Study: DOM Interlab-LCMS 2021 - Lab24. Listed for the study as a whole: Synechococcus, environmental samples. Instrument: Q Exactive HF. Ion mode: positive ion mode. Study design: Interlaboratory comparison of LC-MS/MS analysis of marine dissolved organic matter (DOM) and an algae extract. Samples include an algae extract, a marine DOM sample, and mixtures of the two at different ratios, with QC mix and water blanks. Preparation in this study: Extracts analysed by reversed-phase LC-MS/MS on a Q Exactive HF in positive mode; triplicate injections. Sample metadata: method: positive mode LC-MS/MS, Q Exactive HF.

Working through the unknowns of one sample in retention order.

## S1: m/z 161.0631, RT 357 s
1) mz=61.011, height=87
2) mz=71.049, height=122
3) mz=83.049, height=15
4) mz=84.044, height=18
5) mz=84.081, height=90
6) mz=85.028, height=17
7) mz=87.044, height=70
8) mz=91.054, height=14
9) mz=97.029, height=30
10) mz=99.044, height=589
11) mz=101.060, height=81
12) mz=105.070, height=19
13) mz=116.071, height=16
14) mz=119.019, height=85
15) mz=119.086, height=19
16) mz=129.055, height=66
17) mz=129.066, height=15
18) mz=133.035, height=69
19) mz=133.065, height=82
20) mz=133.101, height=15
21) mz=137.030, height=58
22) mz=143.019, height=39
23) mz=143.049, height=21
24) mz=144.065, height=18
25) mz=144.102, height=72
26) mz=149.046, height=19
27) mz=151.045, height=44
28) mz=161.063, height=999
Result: Fragments with one fitting formula: 101.060 C5H9O2+, 99.044 C5H7O2+, 87.044 C4H7O2+, 84.081 C5H10N+, 71.049 C4H7O+.

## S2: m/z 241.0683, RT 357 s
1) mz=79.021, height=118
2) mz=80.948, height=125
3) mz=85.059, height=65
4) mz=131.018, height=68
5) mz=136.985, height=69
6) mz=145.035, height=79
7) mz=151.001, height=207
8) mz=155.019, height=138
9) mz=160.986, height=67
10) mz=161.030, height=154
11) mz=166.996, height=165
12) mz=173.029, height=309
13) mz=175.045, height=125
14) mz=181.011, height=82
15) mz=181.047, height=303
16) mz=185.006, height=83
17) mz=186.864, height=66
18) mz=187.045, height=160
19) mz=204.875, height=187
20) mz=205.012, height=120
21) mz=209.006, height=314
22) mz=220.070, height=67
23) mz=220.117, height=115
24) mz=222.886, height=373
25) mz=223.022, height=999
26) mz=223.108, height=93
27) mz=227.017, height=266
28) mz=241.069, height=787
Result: The ion is C9H14NaO6+.

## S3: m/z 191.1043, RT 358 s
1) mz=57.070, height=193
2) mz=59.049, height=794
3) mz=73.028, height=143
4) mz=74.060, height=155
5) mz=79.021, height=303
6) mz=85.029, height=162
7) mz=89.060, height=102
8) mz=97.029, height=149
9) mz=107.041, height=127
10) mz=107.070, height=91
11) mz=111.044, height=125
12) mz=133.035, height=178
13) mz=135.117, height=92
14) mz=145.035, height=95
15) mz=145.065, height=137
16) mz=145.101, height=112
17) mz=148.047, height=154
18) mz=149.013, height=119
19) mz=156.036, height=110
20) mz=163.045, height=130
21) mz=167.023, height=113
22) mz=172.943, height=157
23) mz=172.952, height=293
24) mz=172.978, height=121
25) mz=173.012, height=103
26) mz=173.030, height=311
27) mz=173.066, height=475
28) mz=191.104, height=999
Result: Tentative composition C10H16NaO2+. A better scan would help confirm this.

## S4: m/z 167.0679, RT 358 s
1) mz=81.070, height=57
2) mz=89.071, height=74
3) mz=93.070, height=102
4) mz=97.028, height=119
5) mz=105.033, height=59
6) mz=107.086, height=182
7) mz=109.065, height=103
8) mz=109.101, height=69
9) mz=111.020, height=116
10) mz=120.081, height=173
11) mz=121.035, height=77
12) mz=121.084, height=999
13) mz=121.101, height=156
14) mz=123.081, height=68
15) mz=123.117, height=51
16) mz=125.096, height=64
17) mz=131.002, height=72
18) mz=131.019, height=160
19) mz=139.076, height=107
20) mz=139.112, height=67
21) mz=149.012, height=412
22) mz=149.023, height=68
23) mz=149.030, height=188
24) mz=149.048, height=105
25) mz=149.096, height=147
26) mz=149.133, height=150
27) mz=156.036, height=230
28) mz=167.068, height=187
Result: Fragments with one fitting formula: 97.028 C5H5O2+, 89.071 C3H9N2O+, 81.070 C6H9+.

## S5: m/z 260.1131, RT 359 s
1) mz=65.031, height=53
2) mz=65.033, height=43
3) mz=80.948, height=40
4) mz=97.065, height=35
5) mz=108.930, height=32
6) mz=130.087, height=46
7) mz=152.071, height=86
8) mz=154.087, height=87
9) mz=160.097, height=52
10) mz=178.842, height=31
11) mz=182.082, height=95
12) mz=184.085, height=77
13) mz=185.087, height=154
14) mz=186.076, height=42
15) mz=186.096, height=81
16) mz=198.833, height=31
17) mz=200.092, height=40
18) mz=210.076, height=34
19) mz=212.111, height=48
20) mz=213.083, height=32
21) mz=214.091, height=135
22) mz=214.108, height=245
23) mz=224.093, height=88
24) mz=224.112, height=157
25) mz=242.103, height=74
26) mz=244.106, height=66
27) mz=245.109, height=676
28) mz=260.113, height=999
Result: Precursor loses H2O to 242.103, 2 H2O to 224.093, CH2O2 to 214.108. Fragments with one fitting formula: 160.097 C7H14NO3+, 154.087 C8H12NO2+, 152.071 C8H10NO2+, 130.087 C6H12NO2+, 97.065 C6H9O+.

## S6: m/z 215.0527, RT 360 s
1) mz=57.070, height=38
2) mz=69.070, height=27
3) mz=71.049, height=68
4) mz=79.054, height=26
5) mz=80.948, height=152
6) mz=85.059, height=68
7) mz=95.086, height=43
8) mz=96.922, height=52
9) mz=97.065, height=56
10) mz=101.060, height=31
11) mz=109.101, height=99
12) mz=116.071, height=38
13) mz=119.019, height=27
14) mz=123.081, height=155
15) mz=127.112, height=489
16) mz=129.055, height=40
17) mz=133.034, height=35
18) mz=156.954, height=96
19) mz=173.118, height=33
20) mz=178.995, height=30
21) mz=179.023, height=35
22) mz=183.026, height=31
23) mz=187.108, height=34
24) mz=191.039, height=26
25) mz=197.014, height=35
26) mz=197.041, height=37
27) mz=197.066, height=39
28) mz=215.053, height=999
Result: Tentative composition C7H12NaO6+.

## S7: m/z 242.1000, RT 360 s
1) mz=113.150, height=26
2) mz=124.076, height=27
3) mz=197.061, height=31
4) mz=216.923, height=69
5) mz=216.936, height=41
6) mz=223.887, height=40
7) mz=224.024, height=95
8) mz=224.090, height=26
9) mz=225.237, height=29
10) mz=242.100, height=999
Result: The ion is C9H17NNaO5+. Another ion of the same compound would help confirm this.

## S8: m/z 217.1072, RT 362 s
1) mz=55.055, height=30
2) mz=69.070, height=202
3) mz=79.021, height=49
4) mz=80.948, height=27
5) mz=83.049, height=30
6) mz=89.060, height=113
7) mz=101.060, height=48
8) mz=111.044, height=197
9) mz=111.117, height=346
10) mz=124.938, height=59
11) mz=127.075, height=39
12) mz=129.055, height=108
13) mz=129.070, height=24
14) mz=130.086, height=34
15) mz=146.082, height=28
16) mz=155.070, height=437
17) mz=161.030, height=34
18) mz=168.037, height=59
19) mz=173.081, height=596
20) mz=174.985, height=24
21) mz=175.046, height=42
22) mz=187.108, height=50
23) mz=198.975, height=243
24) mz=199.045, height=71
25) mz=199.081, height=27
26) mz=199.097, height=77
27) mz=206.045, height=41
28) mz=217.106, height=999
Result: Likely formula C10H16O5 ([M+H]+, ion C10H17O5+).
Possible structures (probability): Lactone G (AA-DEG), O=C1CCCCC(=O)OCCOCCO1 as [M+H]+ 0.48; bis(2-hydroxyethyl) hexanedioate, O=C(CCCCC(=O)OCCO)OCCO as [M+H-H2O]+ 0.08; other 0.44
Fragment ions: m/z 55.055 C4H7+; m/z 69.070 C5H9+; m/z 83.049 C5H7O+; m/z 89.060 C4H9O2+; m/z 101.060 C5H9O2+; m/z 111.044 C6H7O2+; m/z 111.117 C8H15+; m/z 127.075 C7H11O2+ (C3H6O3 lost); m/z 129.055 C6H9O3+ (C4H8O2 lost); m/z 155.070 C8H11O3+ (C2H6O2 lost); m/z 173.081 C8H13O4+ (C2H4O lost); m/z 199.097 C10H15O4+ (H2O lost); m/z 217.106 C10H17O5+ (precursor)

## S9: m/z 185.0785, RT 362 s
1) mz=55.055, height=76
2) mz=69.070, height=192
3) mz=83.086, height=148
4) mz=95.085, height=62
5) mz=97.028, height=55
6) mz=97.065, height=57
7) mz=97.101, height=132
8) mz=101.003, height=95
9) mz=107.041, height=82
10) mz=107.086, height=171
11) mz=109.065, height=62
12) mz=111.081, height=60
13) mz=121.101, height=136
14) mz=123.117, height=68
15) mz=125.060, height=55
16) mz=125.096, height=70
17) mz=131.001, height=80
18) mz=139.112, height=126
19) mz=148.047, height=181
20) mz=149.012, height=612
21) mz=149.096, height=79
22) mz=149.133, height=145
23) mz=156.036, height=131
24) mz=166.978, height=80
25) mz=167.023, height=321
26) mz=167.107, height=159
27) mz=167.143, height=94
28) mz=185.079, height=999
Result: Tentative composition C7H14NaO4+.

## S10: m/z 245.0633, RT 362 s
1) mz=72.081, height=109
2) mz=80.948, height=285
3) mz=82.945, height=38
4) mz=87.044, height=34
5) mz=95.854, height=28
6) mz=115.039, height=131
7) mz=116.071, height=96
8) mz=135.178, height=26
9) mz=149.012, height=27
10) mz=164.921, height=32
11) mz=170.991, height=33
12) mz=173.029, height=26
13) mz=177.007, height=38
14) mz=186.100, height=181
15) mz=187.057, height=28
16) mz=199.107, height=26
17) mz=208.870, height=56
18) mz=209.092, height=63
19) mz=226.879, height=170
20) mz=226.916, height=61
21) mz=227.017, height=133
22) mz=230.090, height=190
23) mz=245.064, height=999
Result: Fragments with one fitting formula: 115.039 C5H7O3+, 87.044 C4H7O2+.

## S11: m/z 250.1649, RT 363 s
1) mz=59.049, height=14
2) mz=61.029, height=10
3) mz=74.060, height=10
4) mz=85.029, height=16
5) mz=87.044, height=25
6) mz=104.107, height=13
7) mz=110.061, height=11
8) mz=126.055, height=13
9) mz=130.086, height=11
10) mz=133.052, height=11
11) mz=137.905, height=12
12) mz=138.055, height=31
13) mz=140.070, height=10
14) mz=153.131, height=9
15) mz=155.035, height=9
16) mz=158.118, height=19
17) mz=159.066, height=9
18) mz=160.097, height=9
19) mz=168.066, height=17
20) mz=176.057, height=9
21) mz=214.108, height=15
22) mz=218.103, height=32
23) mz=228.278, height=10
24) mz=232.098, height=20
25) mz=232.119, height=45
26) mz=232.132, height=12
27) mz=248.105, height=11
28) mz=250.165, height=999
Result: Tentative composition C11H24NO5+. This spectrum alone may not be enough to confirm it.

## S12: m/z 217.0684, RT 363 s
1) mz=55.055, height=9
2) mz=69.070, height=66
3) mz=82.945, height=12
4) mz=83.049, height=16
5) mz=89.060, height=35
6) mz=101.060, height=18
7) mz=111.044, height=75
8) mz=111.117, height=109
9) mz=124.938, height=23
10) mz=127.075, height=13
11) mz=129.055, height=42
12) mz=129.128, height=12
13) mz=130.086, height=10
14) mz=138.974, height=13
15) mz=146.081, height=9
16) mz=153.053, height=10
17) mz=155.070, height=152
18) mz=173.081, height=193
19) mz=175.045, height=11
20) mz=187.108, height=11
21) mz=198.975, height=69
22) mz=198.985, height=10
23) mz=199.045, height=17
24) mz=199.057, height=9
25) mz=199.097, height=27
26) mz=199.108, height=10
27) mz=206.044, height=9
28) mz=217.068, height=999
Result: Tentative composition C7H14NaO6+. This spectrum alone may not be enough to confirm it.

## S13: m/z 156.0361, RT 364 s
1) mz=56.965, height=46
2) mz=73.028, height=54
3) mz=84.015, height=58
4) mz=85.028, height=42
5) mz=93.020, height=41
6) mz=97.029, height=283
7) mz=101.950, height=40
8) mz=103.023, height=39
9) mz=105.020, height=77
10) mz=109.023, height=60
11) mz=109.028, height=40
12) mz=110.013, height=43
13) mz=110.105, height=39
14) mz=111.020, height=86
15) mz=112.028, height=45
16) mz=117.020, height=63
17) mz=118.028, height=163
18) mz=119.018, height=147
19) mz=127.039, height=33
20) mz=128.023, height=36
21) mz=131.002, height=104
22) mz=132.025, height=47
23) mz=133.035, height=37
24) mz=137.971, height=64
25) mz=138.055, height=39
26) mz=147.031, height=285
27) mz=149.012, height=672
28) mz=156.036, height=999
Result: Unknown.

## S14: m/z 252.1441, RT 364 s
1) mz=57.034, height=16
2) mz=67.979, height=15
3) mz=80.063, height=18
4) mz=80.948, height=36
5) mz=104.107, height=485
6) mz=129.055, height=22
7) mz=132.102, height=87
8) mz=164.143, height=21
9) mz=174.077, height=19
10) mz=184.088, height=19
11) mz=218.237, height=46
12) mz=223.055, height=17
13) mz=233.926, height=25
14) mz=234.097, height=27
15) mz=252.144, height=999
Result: Likely formula C10H22NO6 ([M]+, ion C10H22NO6+).
Possible structures for C10H22NO6 [M]+ (probability): C[N+](C)(C)CCOC(=O)C(O)C(O)C(O)CO (in silico) 0.20; other 0.80
Fragment ions: m/z 104.107 C5H14NO+; m/z 129.055 C6H9O3+; m/z 132.102 C6H14NO2+; m/z 252.144 C10H22NO6+ (precursor)

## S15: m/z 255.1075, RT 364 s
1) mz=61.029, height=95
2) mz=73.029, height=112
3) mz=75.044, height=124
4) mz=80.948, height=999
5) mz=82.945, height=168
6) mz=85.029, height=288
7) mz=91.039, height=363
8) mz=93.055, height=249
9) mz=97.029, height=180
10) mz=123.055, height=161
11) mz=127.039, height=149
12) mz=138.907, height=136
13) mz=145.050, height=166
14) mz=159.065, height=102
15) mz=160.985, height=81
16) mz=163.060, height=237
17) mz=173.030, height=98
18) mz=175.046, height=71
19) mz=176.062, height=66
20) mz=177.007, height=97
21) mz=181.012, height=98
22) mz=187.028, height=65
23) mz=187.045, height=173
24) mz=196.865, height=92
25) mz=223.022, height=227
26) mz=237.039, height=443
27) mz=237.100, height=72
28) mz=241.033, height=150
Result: Likely formula C9H18O8 ([M+H]+, ion C9H19O8+).

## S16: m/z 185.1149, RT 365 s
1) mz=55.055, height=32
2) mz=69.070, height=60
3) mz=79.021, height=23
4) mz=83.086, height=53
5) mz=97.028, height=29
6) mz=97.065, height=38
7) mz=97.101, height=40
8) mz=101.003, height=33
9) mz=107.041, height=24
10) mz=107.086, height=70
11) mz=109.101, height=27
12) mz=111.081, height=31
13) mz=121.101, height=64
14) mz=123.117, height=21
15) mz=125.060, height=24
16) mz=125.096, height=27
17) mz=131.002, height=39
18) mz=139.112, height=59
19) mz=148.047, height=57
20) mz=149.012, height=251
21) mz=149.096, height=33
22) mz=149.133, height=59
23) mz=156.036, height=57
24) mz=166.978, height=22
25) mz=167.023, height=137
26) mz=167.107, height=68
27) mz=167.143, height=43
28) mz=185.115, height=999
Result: The ion is C8H18NaO3+.

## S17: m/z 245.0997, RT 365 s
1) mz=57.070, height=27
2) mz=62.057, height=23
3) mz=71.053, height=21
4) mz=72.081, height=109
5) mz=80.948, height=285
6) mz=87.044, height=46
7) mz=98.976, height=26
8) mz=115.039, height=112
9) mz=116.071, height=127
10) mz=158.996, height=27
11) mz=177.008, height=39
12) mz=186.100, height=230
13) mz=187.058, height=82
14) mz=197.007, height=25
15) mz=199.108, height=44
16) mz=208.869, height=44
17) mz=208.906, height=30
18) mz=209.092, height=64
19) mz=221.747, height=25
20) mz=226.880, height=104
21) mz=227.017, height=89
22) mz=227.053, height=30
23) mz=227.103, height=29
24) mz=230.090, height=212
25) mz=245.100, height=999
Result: Fragments with one fitting formula: 116.071 C5H10NO2+, 87.044 C4H7O2+, 72.081 C4H10N+, 57.070 C4H9+.

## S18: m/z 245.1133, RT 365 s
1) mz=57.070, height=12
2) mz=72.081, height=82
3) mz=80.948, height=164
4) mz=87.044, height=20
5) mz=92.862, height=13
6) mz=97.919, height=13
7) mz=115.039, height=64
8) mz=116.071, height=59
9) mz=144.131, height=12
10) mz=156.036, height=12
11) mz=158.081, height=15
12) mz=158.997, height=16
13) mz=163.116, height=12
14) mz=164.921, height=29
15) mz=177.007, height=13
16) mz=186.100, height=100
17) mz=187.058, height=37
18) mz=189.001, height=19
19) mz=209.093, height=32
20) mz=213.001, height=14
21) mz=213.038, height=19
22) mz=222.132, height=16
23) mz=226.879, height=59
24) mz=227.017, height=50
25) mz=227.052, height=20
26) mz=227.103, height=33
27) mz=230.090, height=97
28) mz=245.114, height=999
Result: The ion is C10H17N2O5+. Likely class: Carboxylic acids and derivatives.
Fragment ions: m/z 57.070 C4H9+; m/z 72.081 C4H10N+; m/z 87.044 C4H7O2+; m/z 115.039 C5H7O3+; m/z 116.071 C5H10NO2+; m/z 158.081 C7H12NO3+ (C3H5NO2 lost); m/z 209.093 C10H13N2O3+ (2 H2O lost); m/z 227.103 C10H15N2O4+ (H2O lost); m/z 230.090 C9H14N2O5+•; m/z 245.114 C10H17N2O5+ (precursor)

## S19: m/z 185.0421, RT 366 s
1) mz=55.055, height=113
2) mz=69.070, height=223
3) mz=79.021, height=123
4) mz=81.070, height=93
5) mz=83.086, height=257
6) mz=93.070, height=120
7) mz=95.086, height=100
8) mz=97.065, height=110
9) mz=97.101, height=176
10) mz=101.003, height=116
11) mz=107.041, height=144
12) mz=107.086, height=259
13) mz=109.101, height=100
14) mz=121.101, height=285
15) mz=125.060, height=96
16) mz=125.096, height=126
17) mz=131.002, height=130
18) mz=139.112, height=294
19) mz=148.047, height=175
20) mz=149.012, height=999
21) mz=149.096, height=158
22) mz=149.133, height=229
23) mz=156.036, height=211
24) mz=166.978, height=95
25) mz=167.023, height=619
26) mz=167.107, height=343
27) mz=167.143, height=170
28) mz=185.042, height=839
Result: Tentative composition C6H10NaO5+.
